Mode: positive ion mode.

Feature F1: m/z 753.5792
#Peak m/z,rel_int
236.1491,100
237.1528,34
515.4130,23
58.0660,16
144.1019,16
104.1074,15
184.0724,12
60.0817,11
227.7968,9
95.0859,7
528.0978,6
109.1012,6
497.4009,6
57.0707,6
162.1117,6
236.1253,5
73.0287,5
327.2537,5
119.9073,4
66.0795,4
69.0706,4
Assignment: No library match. Formula: undetermined. Small ions: 109.1012 C8H13+, 104.1074 C5H14NO+, 95.0859 C7H11+. Elutes at 1250 s.

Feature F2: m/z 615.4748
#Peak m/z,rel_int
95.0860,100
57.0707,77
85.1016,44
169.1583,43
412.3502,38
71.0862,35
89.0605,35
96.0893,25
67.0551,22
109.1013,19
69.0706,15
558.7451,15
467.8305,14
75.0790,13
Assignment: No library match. Formula: undetermined. Small ions: 109.1013 C8H13+, 95.0860 C7H11+, 89.0605 C4H9O2+, 85.1016 C6H13+, 71.0862 C5H11+, 69.0706 C5H9+. Elutes at 1284 s.

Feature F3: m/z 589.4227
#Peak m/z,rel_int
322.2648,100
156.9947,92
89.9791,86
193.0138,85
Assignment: Tentative composition C32H62O7P+. A better scan would help confirm this. Elutes at 1235 s.

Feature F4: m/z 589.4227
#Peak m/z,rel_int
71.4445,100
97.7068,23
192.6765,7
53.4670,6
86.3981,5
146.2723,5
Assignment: Tentative composition C32H62O7P+. A better scan would help confirm this. Much of the strong signal is not assigned to this ion. Elutes at 1248 s.

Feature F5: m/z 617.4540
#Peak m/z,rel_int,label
95.0859,100,C7H11+
67.0549,94,C5H7+
97.1019,74,C7H13+
506.1225,69,
55.0551,69,C4H7+
58.0098,66,
89.0669,62,
168.8296,61,
169.9125,58,
Assignment: Tentatively the lipid PA 31:0 (C34H67O8P, [M+H-H2O]+). A better scan would help confirm this. Elutes at 1284 s.

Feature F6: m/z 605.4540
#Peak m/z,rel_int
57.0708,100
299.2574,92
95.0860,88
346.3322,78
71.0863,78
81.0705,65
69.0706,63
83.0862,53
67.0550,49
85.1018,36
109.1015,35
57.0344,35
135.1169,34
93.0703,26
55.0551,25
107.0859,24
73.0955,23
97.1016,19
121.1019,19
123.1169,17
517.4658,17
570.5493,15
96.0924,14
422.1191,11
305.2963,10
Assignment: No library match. Formula: undetermined. Small ions: 135.1169 C10H15+, 123.1169 C9H15+, 121.1019 C9H13+, 109.1015 C8H13+, 107.0859 C8H11+, 97.1016 C7H13+, 95.0860 C7H11+, 93.0703 C7H9+, 85.1018 C6H13+, 83.0862 C6H11+, 81.0705 C6H9+, 71.0863 C5H11+, 69.0706 C5H9+, 67.0550 C5H7+. Elutes at 1279 s.

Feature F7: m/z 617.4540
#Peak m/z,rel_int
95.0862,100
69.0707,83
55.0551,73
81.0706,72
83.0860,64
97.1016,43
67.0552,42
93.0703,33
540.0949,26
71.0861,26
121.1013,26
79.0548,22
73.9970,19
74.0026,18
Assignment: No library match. Formula: undetermined. Small ions: 121.1013 C9H13+, 97.1016 C7H13+, 95.0862 C7H11+, 93.0703 C7H9+, 83.0860 C6H11+, 81.0706 C6H9+, 79.0548 C6H7+, 71.0861 C5H11+. Elutes at 1257 s.

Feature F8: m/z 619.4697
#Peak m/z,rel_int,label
95.0860,100,C7H11+
81.0705,98,C6H9+
67.0550,65,C5H7+
69.0707,54,C5H9+
109.1014,50,C8H13+
83.0861,43,C6H11+
55.0551,41,C4H7+
121.1012,39,C9H13+
97.1013,34,C7H13+
107.0860,33,C8H11+
93.0703,26,C7H9+
123.1169,23,C9H15+
135.1168,22,C10H15+
57.0707,22,C4H9+
71.0862,18,C5H11+
133.1012,18,C10H13+
111.1169,17,C8H15+
119.0858,17,C9H11+
79.0549,14,C6H7+
91.0547,14,C7H7+
57.0344,13,C3H5O+
147.1170,13,C11H15+
105.0705,11,C8H9+
137.1327,11,C10H17+
97.0651,11,C6H9O+
85.1017,9,C6H13+
145.1011,9,C11H13+
527.4785,8,
123.0804,8,C8H11O+
173.1330,7,C13H17+
149.1324,7,C11H17+
386.0343,7,
131.0854,7,C10H11+
90.1066,7,
73.8799,7,
58.9438,6,
Assignment: Tentative composition C41H63O4+. Elutes at 1261 s.

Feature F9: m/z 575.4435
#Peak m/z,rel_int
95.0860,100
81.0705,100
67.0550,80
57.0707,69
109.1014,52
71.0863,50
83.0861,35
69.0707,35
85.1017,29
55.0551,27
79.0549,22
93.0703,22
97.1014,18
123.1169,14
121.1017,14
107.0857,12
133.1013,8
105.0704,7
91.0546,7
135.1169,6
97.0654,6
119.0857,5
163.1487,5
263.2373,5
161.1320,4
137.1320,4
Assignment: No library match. Formula: undetermined. Small ions: 163.1487 C12H19+, 135.1169 C10H15+, 133.1013 C10H13+, 123.1169 C9H15+, 121.1017 C9H13+, 119.0857 C9H11+, 109.1014 C8H13+, 107.0857 C8H11+, 105.0704 C8H9+, 97.1014 C7H13+, 97.0654 C6H9O+, 95.0860 C7H11+, 93.0703 C7H9+, 91.0546 C7H7+, 85.1017 C6H13+, 83.0861 C6H11+, 81.0705 C6H9+, 79.0549 C6H7+, 71.0863 C5H11+. Elutes at 1260 s.

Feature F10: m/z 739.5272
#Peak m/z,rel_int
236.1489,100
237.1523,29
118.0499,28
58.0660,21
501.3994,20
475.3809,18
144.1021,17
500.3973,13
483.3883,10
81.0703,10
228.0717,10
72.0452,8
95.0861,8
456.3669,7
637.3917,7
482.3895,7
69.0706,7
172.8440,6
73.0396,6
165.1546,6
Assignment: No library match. Formula: undetermined. Small ions: 144.1021 C7H14NO2+, 118.0499 C4H8NO3+, 95.0861 C7H11+, 81.0703 C6H9+, 73.0396 C2H5N2O+, 69.0706 C5H9+. Elutes at 1237 s.

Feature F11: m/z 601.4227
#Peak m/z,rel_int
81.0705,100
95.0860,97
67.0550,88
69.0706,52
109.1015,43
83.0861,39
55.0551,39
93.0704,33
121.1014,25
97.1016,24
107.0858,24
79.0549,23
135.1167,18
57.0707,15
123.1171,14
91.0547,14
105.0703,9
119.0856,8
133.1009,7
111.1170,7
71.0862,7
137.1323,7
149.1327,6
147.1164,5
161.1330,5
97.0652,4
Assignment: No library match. Formula: undetermined. Small ions: 149.1327 C11H17+, 123.1171 C9H15+, 121.1014 C9H13+, 119.0856 C9H11+, 111.1170 C8H15+, 109.1015 C8H13+, 107.0858 C8H11+, 105.0703 C8H9+, 97.1016 C7H13+, 95.0860 C7H11+, 93.0704 C7H9+, 91.0547 C7H7+, 83.0861 C6H11+, 81.0705 C6H9+, 79.0549 C6H7+, 71.0862 C5H11+. Elutes at 1261 s.

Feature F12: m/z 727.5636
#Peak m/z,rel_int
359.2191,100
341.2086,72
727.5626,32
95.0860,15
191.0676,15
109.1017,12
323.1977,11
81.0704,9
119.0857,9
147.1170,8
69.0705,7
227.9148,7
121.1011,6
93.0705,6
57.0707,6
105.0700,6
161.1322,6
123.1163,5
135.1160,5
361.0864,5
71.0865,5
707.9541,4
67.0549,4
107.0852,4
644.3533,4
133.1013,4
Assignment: Tentative composition C47H76NaO4+. Elutes at 1285 s.

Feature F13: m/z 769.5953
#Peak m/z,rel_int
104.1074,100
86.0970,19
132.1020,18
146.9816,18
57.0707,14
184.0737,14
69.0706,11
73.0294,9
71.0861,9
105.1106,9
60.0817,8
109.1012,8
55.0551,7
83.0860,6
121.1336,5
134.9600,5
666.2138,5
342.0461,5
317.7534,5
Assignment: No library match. Formula: undetermined. Small ions: 132.1020 C6H14NO2+, 109.1012 C8H13+, 104.1074 C5H14NO+, 86.0970 C5H12N+, 83.0860 C6H11+, 71.0861 C5H11+, 69.0706 C5H9+. Elutes at 1242 s.

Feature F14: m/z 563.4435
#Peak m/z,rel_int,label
195.0991,100,C9H16NaO3+
563.4446,14,C36H60NaO3+ (precursor)
95.0860,9,C7H11+
81.0705,7,C6H9+
69.0708,7,C5H9+
161.1324,6,C12H17+
109.1018,6,C8H13+
147.1171,6,C11H15+
83.0862,5,C6H11+
107.0856,4,C8H11+
133.1015,4,C10H13+
123.1172,4,C9H15+
135.1171,4,C10H15+
Assignment: Tentative composition C36H60NaO3+. Elutes at 1260 s.
Structure candidates for C36H60O3 [M+Na]+, most likely first: CC(C)CCCC(C)C1CCC2C3CC=C4CC(OC(=O)CCCCCCCC=O)CCC4(C)C3CCC12C 0.34; CC(=O)CCCCCCC(=O)OC1CCC2(C)C(=CCC3C2CCC2(C)C(C(C)CCCC(C)C)CCC32)C1 0.07; not listed 0.59

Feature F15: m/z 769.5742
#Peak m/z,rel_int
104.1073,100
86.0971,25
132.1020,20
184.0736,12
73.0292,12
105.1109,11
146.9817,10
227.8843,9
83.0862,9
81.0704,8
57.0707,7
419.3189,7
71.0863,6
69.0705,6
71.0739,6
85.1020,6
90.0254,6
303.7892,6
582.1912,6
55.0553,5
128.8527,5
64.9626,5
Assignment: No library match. Formula: undetermined. Small ions: 132.1020 C6H14NO2+, 104.1073 C5H14NO+, 86.0971 C5H12N+, 85.1020 C6H13+, 83.0862 C6H11+, 81.0704 C6H9+, 71.0863 C5H11+, 69.0705 C5H9+. Elutes at 1246 s.

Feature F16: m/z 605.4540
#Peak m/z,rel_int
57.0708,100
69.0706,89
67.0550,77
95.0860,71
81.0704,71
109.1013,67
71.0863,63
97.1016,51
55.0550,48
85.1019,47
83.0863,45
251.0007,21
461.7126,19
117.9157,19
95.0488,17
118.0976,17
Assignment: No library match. Formula: undetermined. Small ions: 118.0976 C4H12N3O+, 109.1013 C8H13+, 97.1016 C7H13+, 95.0860 C7H11+, 85.1019 C6H13+, 83.0863 C6H11+, 81.0704 C6H9+, 71.0863 C5H11+, 69.0706 C5H9+. Elutes at 1191 s.

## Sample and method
Source: Homo sapiens
Instrument: Q Exactive Plus
Study design: Blood plasma lipid extracts from lean non-diabetic, obese non-diabetic and obese type 2 diabetic individuals were profiled to identify and quantify oxidized complex lipids (epilipidome). The design compares three phenotype groups with about 50 individuals each.
Material: blood plasma
Extract: MTBE/methanol
Study: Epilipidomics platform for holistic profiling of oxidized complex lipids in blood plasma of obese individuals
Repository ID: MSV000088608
